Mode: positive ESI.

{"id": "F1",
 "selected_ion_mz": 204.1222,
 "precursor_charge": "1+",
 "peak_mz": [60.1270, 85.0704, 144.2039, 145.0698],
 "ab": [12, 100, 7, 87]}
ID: The ion is C9H18NO4+. This scan alone may not settle the call. Much of the strong signal is not assigned to this ion. RT = 122 s

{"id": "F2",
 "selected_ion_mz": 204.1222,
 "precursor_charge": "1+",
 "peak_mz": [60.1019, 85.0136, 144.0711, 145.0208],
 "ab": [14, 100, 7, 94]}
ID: The ion is C9H18NO4+. This scan alone may not settle the call. Much of the strong signal is not assigned to this ion. RT = 123 s

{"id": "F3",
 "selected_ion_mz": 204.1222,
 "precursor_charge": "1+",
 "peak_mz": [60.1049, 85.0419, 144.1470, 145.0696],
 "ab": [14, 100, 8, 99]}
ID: The ion is C9H18NO4+. This scan alone may not settle the call. Much of the strong signal is not assigned to this ion. RT = 124 s

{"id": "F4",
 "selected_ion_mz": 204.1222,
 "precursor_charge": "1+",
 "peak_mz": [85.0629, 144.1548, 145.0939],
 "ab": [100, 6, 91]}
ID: The ion is C9H18NO4+. This scan alone may not settle the call. Much of the strong signal is not assigned to this ion. RT = 129 s

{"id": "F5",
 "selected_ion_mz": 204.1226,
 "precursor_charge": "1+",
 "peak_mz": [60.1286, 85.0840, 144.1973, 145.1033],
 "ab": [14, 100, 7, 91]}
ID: Ion formula probably C9H18NO4+. This scan alone may not settle the call. Much of the strong signal is not assigned to this ion. RT = 155 s

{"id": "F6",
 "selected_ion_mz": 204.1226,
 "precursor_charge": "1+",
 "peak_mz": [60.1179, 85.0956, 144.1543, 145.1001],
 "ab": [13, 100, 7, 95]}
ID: Ion formula probably C9H18NO4+. This scan alone may not settle the call. Much of the strong signal is not assigned to this ion. RT = 157 s

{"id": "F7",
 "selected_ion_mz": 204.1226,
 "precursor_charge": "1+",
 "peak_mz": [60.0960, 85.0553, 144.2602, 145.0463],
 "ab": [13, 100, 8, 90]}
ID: Ion formula probably C9H18NO4+. This scan alone may not settle the call. Much of the strong signal is not assigned to this ion. RT = 159 s

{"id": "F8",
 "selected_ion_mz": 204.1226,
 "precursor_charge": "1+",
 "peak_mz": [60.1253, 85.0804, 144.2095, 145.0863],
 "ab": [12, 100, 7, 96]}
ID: Ion formula probably C9H18NO4+. This scan alone may not settle the call. Much of the strong signal is not assigned to this ion. RT = 160 s

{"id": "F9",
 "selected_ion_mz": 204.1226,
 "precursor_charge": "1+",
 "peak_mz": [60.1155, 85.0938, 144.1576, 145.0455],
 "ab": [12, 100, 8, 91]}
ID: Ion formula probably C9H18NO4+. This scan alone may not settle the call. Much of the strong signal is not assigned to this ion. RT = 160 s

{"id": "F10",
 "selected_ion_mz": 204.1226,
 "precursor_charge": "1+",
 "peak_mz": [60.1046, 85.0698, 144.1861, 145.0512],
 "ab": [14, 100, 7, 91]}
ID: Ion formula probably C9H18NO4+. This scan alone may not settle the call. Much of the strong signal is not assigned to this ion. RT = 161 s

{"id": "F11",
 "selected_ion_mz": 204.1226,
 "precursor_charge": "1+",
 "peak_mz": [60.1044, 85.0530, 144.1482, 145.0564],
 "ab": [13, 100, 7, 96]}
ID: Ion formula probably C9H18NO4+. This scan alone may not settle the call. Much of the strong signal is not assigned to this ion. RT = 162 s

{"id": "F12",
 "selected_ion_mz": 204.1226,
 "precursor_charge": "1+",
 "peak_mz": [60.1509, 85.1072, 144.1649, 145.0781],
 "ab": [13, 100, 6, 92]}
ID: Ion formula probably C9H18NO4+. This scan alone may not settle the call. Much of the strong signal is not assigned to this ion. RT = 164 s

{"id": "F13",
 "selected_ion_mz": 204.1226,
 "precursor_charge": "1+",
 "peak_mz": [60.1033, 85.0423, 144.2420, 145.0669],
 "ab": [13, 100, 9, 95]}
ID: Ion formula probably C9H18NO4+. This scan alone may not settle the call. Much of the strong signal is not assigned to this ion. RT = 167 s

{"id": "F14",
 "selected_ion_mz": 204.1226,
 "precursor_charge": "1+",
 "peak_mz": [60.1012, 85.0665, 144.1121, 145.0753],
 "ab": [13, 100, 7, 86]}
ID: Ion formula probably C9H18NO4+. This scan alone may not settle the call. Much of the strong signal is not assigned to this ion. RT = 168 s

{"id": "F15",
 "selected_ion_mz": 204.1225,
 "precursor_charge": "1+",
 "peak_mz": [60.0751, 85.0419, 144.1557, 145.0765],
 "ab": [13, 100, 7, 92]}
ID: Ion formula probably C9H18NO4+. This scan alone may not settle the call. Much of the strong signal is not assigned to this ion. RT = 170 s

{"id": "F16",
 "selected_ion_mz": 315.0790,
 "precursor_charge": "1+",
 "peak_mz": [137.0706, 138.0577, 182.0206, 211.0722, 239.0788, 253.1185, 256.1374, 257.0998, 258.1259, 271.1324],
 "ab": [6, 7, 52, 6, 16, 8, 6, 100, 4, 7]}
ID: Ion formula probably C10H16N2NaO8+. This scan alone may not settle the call. Much of the strong signal is not assigned to this ion. RT = 183 s

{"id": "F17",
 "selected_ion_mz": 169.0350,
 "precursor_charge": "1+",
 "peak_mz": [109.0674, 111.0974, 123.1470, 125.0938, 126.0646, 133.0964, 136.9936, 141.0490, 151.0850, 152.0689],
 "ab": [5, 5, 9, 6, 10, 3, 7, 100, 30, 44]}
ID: Ion formula probably C5H5N4O3+. This scan alone may not settle the call. Much of the strong signal is not assigned to this ion. RT = 184 s

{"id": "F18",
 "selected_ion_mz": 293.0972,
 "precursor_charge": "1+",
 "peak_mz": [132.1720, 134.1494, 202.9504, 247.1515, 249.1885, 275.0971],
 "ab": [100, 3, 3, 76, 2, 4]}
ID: Likely metal adduct ion. This scan alone may not settle the call. RT = 210 s

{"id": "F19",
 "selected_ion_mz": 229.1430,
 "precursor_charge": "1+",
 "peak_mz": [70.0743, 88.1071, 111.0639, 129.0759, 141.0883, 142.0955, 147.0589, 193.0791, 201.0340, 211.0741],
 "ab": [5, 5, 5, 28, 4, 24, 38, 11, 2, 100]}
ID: The ion is C12H21O4+. This scan alone may not settle the call. Much of the strong signal is not assigned to this ion. RT = 211 s

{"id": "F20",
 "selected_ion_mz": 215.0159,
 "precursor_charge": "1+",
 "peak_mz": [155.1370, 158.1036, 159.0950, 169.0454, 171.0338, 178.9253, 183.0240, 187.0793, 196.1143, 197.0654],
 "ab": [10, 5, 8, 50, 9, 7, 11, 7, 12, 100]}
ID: Ion formula probably C6H8NaO7+. This scan alone may not settle the call. Much of the strong signal is not assigned to this ion. RT = 211 s

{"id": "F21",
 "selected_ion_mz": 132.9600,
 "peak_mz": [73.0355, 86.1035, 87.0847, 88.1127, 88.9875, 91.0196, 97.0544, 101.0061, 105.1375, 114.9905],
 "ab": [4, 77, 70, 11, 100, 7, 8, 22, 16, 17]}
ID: Likely inorganic or metal-containing ion. This scan alone may not settle the call. RT = 213 s

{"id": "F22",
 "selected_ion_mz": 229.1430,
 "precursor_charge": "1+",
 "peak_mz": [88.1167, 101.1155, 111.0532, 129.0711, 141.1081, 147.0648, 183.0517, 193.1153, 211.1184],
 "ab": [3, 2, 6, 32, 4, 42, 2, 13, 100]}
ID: Ion formula probably C12H21O4+. This scan alone may not settle the call. Much of the strong signal is not assigned to this ion. RT = 252 s

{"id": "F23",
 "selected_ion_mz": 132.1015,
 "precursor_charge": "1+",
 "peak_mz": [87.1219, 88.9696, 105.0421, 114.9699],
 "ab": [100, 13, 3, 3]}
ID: Ion formula probably C6H14NO2+. Much of the strong signal is not assigned to this ion. RT = 275 s

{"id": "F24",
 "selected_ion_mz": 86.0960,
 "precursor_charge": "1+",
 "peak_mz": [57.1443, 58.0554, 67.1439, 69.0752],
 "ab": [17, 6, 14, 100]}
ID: Ion formula probably C5H12N+. This scan alone may not settle the call. Much of the strong signal is not assigned to this ion. RT = 293 s

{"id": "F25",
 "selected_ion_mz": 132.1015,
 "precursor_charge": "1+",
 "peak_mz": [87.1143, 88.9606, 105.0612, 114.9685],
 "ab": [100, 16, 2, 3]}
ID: Ion formula probably C6H14NO2+. This scan alone may not settle the call. Much of the strong signal is not assigned to this ion. RT = 296 s

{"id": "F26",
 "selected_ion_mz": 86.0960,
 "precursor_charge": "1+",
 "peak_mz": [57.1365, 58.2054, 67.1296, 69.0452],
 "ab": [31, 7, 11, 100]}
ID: Ion formula probably C5H12N+. This scan alone may not settle the call. Much of the strong signal is not assigned to this ion. RT = 300 s

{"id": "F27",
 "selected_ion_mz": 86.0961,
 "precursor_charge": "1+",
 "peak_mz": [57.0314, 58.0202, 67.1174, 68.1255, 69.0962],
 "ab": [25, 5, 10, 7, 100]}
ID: Ion formula probably C5H12N+. This scan alone may not settle the call. Much of the strong signal is not assigned to this ion. RT = 303 s

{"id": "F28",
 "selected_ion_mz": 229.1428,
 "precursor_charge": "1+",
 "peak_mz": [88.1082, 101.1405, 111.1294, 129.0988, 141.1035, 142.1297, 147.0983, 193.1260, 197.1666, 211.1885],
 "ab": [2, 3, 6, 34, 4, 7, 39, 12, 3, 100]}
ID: Ion formula probably C12H21O4+. This scan alone may not settle the call. Much of the strong signal is not assigned to this ion. RT = 304 s

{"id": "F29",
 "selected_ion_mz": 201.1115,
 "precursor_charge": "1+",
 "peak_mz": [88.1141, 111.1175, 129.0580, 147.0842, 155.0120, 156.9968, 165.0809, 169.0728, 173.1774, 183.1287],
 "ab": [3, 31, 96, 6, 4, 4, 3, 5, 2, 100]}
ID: Ion formula probably C10H17O4+. This scan alone may not settle the call. Much of the strong signal is not assigned to this ion. RT = 304 s

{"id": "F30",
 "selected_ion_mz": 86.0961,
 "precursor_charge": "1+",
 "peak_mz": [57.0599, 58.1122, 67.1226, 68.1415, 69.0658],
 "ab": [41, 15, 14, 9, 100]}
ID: The ion is C5H12N+. This scan alone may not settle the call. RT = 306 s

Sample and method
Species: Homo sapiens
MS platform: LTQ Orbitrap Velos (Thermo Scientific)
Material: maternal plasma
Title: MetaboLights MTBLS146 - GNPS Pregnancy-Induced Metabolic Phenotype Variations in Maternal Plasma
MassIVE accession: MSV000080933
